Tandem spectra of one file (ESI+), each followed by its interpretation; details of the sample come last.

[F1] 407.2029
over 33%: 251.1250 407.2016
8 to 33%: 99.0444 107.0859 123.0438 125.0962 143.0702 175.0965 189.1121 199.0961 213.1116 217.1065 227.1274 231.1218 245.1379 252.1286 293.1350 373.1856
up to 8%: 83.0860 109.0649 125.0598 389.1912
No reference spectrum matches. No formula scored well. Small ions: 143.0702 C7H11O3+, 125.0962 C8H13O+, 125.0598 C7H9O2+, 123.0438 C7H7O2+, 109.0649 C7H9O+, 107.0859 C8H11+, 99.0444 C5H7O2+, 83.0860 C6H11+. RT = 3.4 min

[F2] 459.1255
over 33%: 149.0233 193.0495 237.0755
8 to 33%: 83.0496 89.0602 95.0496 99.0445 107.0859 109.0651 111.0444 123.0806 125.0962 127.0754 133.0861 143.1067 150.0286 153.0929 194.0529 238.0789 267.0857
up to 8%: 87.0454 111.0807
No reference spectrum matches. Tentative formulas, best first: C18H23N2O12+ (93% of fragment height); C19H27N2O7S2+ (96% of fragment height). Small ions: 143.1067 C8H15O2+, 133.0861 C6H13O3+, 127.0754 C7H11O2+, 125.0962 C8H13O+, 123.0806 C8H11O+, 111.0807 C7H11O+, 111.0444 C6H7O2+, 109.0651 C7H9O+, 107.0859 C8H11+, 99.0445 C5H7O2+, 95.0496 C6H7O+, 89.0602 C4H9O2+, 83.0496 C5H7O+. RT = 3.4 min

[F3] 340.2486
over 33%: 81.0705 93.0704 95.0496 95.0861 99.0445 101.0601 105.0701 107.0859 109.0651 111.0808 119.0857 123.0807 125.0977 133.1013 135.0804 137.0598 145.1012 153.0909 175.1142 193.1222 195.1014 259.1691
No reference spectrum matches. Tentative formulas, best first: C19H34NO4+ (90% of fragment height). Assuming C19H34NO4+: fragments: 259.1691 C17H23O2+, 195.1014 C11H15O3+, 193.1222 C12H17O2+, 153.0909 C9H13O2+, 145.1012 C11H13+, 137.0598 C8H9O2+, 135.0804 C9H11O+, 133.1013 C10H13+, 123.0807 C8H11O+, 119.0857 C9H11+, 111.0808 C7H11O+, 109.0651 C7H9O+, 107.0859 C8H11+, 105.0701 C8H9+, 101.0601 C5H9O2+, 99.0445 C5H7O2+, 95.0861 C7H11+, 95.0496 C6H7O+, 93.0704 C7H9+, 81.0705 C6H9+. RT = 3.4 min

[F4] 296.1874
over 33%: 107.0495 [C7H7O+ (C9H19NO3 lost)] 133.0648 [C9H9O+ (C7H17NO3 lost)]
8 to 33%: 95.0860 [C7H11+] 111.0807 [C7H11O+ (C9H15NO3 lost)] 125.0599 [C7H9O2+ (C9H17NO2 lost)] 127.1118 [C8H15O+ (C8H11NO3 lost)] 191.1066 [C12H15O2+ (C4H11NO2 lost)] 209.1171 [C12H17O3+ (C4H9NO lost)] 210.1205 221.1171 [C13H17O3+ (C3H9NO lost)]
up to 8%: 93.0703 [C7H9+] 95.0496 [C6H7O+] 99.0445 [C5H7O2+ (C11H19NO2 lost)] 105.0702 [C8H9+ (C8H17NO4 lost)] 107.0858 [C8H11+ (C8H15NO4 lost)] 109.0651 [C7H9O+ (C9H17NO3 lost)] 121.1013 [C9H13+ (C7H13NO4 lost)] 123.0806 [C8H11O+ (C8H15NO3 lost)] 134.0681 153.0909 [C9H13O2+ (C7H13NO2 lost)] 163.1116 [C11H15O+ (C5H11NO3 lost)] 177.0912 [C11H13O2+ (C5H13NO2 lost)]
Best ion formula, uncertain: C16H26NO4+. RT = 3.4 min

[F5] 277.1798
over 33%: 93.0704 [C7H9+ (C10H16O3 lost)] 95.0860 [C7H11+ (C10H14O3 lost)] 107.0859 [C8H11+ (C9H14O3 lost)] 121.1015 [C9H13+ (C8H12O3 lost)] 131.0856 [C10H11+ (C7H14O3 lost)] 145.1012 [C11H13+ (C6H12O3 lost)] 157.0496 191.1066 [C12H15O2+ (C5H10O lost)]
8 to 33%: 81.0705 [C6H9+ (C11H16O3 lost)] 99.0445 [C5H7O2+ (C12H18O lost)] 105.0703 [C8H9+ (C9H16O3 lost)] 109.0651 [C7H9O+ (C10H16O2 lost)] 109.1015 [C8H13+ (C9H12O3 lost)] 119.0858 [C9H11+ (C8H14O3 lost)] 123.0808 [C8H11O+ (C9H14O2 lost)] 133.1013 [C10H13+ (C7H12O3 lost)] 147.1168 [C11H15+ (C6H10O3 lost)] 149.0234 [C8H5O3+ (C9H20 lost)] 149.0962 [C10H13O+ (C7H12O2 lost)] 159.1191 173.0961 [C12H13O+ (C5H12O2 lost)] 259.1736
Composition C17H25O3+; not identified further. RT = 3.5 min

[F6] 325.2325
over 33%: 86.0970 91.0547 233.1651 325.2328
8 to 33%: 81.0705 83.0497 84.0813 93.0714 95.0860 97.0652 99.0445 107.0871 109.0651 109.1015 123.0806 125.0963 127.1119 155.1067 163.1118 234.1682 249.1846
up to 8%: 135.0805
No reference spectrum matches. No formula scored well. Small ions: 163.1118 C11H15O+, 135.0805 C9H11O+, 127.1119 C8H15O+, 125.0963 C8H13O+, 123.0806 C8H11O+, 109.1015 C8H13+, 109.0651 C7H9O+, 99.0445 C5H7O2+, 97.0652 C6H9O+, 95.0860 C7H11+, 91.0547 C7H7+, 86.0970 C5H12N+, 84.0813 C5H10N+, 83.0497 C5H7O+, 81.0705 C6H9+. RT = 3.5 min

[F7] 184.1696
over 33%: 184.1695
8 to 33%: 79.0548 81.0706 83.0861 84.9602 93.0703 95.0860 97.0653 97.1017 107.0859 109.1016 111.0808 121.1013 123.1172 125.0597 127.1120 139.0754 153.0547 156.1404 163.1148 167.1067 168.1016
Composition C11H22NO+; not identified further. RT = 3.6 min

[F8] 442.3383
over 33%: 117.0913 [C6H13O2+] 175.1328 [C9H19O3+]
8 to 33%: 99.0445 [C5H7O2+] 107.0859 [C8H11+] 125.0978 233.1744 [C12H25O4+] 425.3110 [C21H45O8+ (NH3 lost)]
up to 8%: 81.0704 [C6H9+] 83.0498 [C5H7O+] 86.0978 89.0602 [C4H9O2+] 95.0859 [C7H11+] 99.0809 [C6H11O+] 109.0653 [C7H9O+] 115.0756 [C6H11O2+] 118.0961 123.0807 [C8H11O+] 135.0806 [C9H11O+] 149.0960 [C10H13O+] 153.0910 [C9H13O2+] 165.0910 [C10H13O2+] 251.1853 [C12H27O5+ (C9H21NO3 lost)]
[M+NH4]+ of C21H44O8; probably PPG (7), CC(O)COC(C)COC(C)COC(C)COC(C)COC(C)COC(C)CO or a near isomer. Class: Organooxygen compounds. RT = 3.6 min.
Candidates for C21H44O8 [M+NH4]+, with the chance of each: PPG (7), CC(O)COC(C)COC(C)COC(C)COC(C)COC(C)COC(C)CO, p=0.44; OCCCOCCCOCCCOCCCOCCCOCCCOCCCO, p=0.10; CC(O)COCC(C)OCC(C)OCC(C)OCC(C)OCC(C)OCC(C)O, p=0.07; not listed, p=0.39

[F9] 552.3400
over 33%: 89.0602 [C4H9O2+] 121.0650 [C8H9O+] 133.0860 [C6H13O3+] 165.0910 [C10H13O2+]
8 to 33%: 80.0551 87.0446 [C4H7O2+] 93.0705 [C7H9+] 102.0679 111.0442 [C6H7O2+] 125.0963 [C8H13O+] 137.0598 [C8H9O2+] 177.1120 [C8H17O4+] 184.0734 209.1170 [C12H17O3+] 535.3185
up to 8%: 95.0495 [C6H7O+] 107.0856 [C8H11+] 109.0651 [C7H9O+] 124.0810 135.0808 [C9H11O+] 147.0803 [C10H11O+] 149.0960 [C10H13O+]
[M+NH4]+ of C26H46O11, probably OCCOCCOCCOCCOCCOCCOCCOCCOCCOCCOc1ccccc1. RT = 3.6 min.
Candidates for C26H46O11 [M+NH4]+, with the chance of each: OCCOCCOCCOCCOCCOCCOCCOCCOCCOCCOc1ccccc1, p=0.71; not listed, p=0.29

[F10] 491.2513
over 33%: 83.0861 [C6H11+] 111.0444 [C6H7O2+] 125.0963 [C8H13O+] 175.0967 [C8H15O4+] 189.1121 [C9H17O4+]
8 to 33%: 83.0497 [C5H7O+] 89.0603 [C4H9O2+] 95.0506 95.0861 [C7H11+] 97.1027 99.0445 [C5H7O2+] 107.0859 [C8H11+] 109.0651 [C7H9O+] 111.0807 [C7H11O+] 129.0549 [C6H9O3+] 149.0254 149.0960 [C10H13O+] 165.0934 193.0496 [C10H9O4+] 227.1279 [C12H19O4+] 237.0756 [C12H13O5+] 455.2270 [C23H35O9+ (2 H2O lost)]
C23H39O11+; most likely C23H38O11 as [M+H]+. No structure assigned. RT = 3.6 min

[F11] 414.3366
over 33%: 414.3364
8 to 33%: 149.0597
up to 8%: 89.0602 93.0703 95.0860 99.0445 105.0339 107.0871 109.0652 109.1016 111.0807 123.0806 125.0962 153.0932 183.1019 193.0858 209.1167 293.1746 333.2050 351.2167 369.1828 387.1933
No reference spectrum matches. No formula scored well. Small ions: 125.0962 C8H13O+, 123.0806 C8H11O+, 111.0807 C7H11O+, 109.1016 C8H13+, 109.0652 C7H9O+, 99.0445 C5H7O2+, 95.0860 C7H11+, 93.0703 C7H9+, 89.0602 C4H9O2+. RT = 3.7 min

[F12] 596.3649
over 33%: 89.0603 [C4H9O2+] 121.0650 [C8H9O+] 133.0860 [C6H13O3+]
8 to 33%: 80.0551 87.0446 [C4H7O2+] 93.0704 [C7H9+] 102.0682 165.0910 [C10H13O2+] 167.0709 [C9H11O3+] 177.1122 [C8H17O4+] 184.0734 [C9H12O4+•] 209.1207
up to 8%: 90.0645 91.0556 95.0506 124.0811 125.0964 [C8H13O+] 131.0702 [C6H11O3+] 147.0804 [C10H11O+] 181.0497 [C9H9O4+] 191.0700 [C11H11O3+] 447.3562
[M+NH4]+ of C28H50O12, probably OCCOCCOCCOCCOCCOCCOCCOCCOCCOCCOCCOc1ccccc1. Class: Phenol ethers. RT = 3.7 min.
Candidates for C28H50O12 [M+NH4]+, with the chance of each: OCCOCCOCCOCCOCCOCCOCCOCCOCCOCCOCCOc1ccccc1, p=0.73; not listed, p=0.27

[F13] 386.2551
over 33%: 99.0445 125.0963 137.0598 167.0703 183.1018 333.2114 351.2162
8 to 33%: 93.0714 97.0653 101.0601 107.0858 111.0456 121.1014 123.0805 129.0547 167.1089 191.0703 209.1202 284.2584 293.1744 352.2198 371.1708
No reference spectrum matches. Tentative formulas, best first: C20H36NO6+ (73% of fragment height). Small ions: 129.0547 C6H9O3+, 125.0963 C8H13O+, 123.0805 C8H11O+, 121.1014 C9H13+, 107.0858 C8H11+, 101.0601 C5H9O2+, 99.0445 C5H7O2+, 97.0653 C6H9O+. RT = 3.7 min

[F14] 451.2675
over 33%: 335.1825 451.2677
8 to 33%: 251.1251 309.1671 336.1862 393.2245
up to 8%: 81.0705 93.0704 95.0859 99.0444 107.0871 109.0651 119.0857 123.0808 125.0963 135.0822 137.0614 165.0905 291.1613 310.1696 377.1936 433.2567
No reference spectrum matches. Tentative formulas, best first: C23H40NaO7+ (76% of fragment height). Precursor loses H2O to 433.2567. Small ions: 125.0963 C8H13O+, 123.0808 C8H11O+, 119.0857 C9H11+, 109.0651 C7H9O+, 99.0444 C5H7O2+, 95.0859 C7H11+, 93.0704 C7H9+, 81.0705 C6H9+. RT = 3.7 min

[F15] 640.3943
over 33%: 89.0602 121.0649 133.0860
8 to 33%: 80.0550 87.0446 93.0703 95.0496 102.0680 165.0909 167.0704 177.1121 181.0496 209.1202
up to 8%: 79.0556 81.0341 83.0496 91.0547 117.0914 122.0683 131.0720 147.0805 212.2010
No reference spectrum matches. No formula scored well. Small ions: 133.0860 C6H13O3+, 121.0649 C8H9O+, 117.0914 C6H13O2+, 95.0496 C6H7O+, 93.0703 C7H9+, 91.0547 C7H7+, 89.0602 C4H9O2+, 87.0446 C4H7O2+, 83.0496 C5H7O+, 81.0341 C5H5O+. RT = 3.7 min

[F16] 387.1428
over 33%: 99.0445 [C5H7O2+] 107.0859 [C8H11+] 125.0962 [C8H13O+] 137.0597 [C8H9O2+] 167.0702 [C9H11O3+] 284.2579 333.2111 351.2160 387.1422 [precursor]
8 to 33%: 93.0713 95.0506 95.0860 [C7H11+] 111.0807 [C7H11O+] 121.1029 123.0806 [C8H11O+] 149.0982 163.1115 [C11H15O+] 167.1064 [C10H15O2+] 183.1015 [C10H15O3+] 209.1204 337.1065 [C20H17O5+ (CH6O2 lost)] 352.2192
Composition C21H23O7+; not identified further. This scan alone may not settle the call. RT = 3.7 min

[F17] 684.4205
over 33%: 89.0602 [C4H9O2+] 121.0649 [C8H9O+] 133.0860 [C6H13O3+] 165.0910 [C10H13O2+]
8 to 33%: 81.0341 [C5H5O+] 87.0446 [C4H7O2+] 91.0556 93.0704 [C7H9+] 95.0497 [C6H7O+] 122.0683 147.0804 [C10H11O+] 177.1120 [C8H17O4+] 209.1203 [C15H15N+•]
up to 8%: 79.0550 [C6H7+] 105.0705 [C8H9+] 131.0704 [C6H11O3+] 137.0596 [C8H9O2+] 153.0545 [C8H9O3+] 166.0945 221.1378 [C10H21O5+] 323.0914 [C19H15O5+] 355.1174 [C20H19O6+]
Tentatively OCCOCCOCCOCCOCCOCCOCCOCCOCCOCCOCCOCCOCCOc1ccccc1 (C32H58O14, [M+NH4]+). Class: Phenol ethers. RT = 3.7 min.
Candidates for C32H58O14 [M+NH4]+, with the chance of each: OCCOCCOCCOCCOCCOCCOCCOCCOCCOCCOCCOCCOCCOc1ccccc1, p=0.58; not listed, p=0.42

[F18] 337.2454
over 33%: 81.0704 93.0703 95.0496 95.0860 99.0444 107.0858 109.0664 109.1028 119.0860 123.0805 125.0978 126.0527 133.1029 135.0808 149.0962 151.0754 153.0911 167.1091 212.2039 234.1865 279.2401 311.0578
Best ion formula, uncertain: C17H34N2NaO3+. This ion alone may not settle the call. RT = 3.8 min

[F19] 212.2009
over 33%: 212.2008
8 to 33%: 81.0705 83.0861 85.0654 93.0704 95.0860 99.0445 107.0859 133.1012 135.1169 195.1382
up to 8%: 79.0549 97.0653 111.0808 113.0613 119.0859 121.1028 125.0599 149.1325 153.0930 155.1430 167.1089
Composition C13H26NO+; not identified further. RT = 3.8 min

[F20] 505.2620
over 33%: 97.1016 [C7H13+] 111.0444 [C6H7O2+] 125.0962 [C8H13O+] 189.1120 [C9H17O4+]
8 to 33%: 81.0349 83.0497 [C5H7O+] 83.0861 [C6H11+] 89.0602 [C4H9O2+] 107.0858 [C8H11+] 112.0477 129.0547 [C6H9O3+] 133.0861 [C6H13O3+] 153.0910 [C9H13O2+] 171.1015 [C9H15O3+] 299.1484 317.1593 [C15H25O7+ (C7H17NaO4 lost)] 469.2425 470.2459
up to 8%: 93.0704 [C7H9+] 95.0495 [C6H7O+] 135.0805 [C9H11O+] 190.1185
Best ion formula, uncertain: C22H42NaO11+. The call may need more than this one scan. RT = 3.8 min.
Candidates for C22H42O11 [M+Na]+, with the chance of each: C=CCOCCOCCOCCOCCOCCOCCOCCOCCOCCC(=O)O, p=0.25; O=C(O)CCOCCOCCOCCOCCOCCOCCOCCOC1CCCCO1, p=0.03; not listed, p=0.72

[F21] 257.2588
over 33%: 212.2009 [C13H26NO+ (C2H7N lost)] 257.2586 [precursor]
8 to 33%: 213.2042
up to 8%: 81.0705 95.0860 155.1430 [C10H19O+ (C5H14N2 lost)]
[M+H]+ of C15H32N2O, probably N-[3-(dimethylamino)propyl]decanamide, CCCCCCCCCC(=O)NCCCN(C)C. Class: Fatty Acyls. RT = 3.9 min.
Candidates for C15H32N2O [M+H]+, with the chance of each: N-[3-(dimethylamino)propyl]decanamide, CCCCCCCCCC(=O)NCCCN(C)C, p=0.79; not listed, p=0.21

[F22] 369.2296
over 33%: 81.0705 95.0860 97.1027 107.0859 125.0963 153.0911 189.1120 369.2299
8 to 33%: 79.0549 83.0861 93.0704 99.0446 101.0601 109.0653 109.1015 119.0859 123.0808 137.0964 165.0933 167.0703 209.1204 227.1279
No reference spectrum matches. No formula scored well. Small ions: 137.0964 C9H13O+, 125.0963 C8H13O+, 123.0808 C8H11O+, 119.0859 C9H11+, 109.1015 C8H13+, 109.0653 C7H9O+, 107.0859 C8H11+, 101.0601 C5H9O2+, 99.0446 C5H7O2+, 95.0860 C7H11+, 93.0704 C7H9+, 83.0861 C6H11+, 81.0705 C6H9+, 79.0549 C6H7+. RT = 3.9 min

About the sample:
Organism or sample type: Homo sapiens
Mass spectrometer: Q Exactive
Preparation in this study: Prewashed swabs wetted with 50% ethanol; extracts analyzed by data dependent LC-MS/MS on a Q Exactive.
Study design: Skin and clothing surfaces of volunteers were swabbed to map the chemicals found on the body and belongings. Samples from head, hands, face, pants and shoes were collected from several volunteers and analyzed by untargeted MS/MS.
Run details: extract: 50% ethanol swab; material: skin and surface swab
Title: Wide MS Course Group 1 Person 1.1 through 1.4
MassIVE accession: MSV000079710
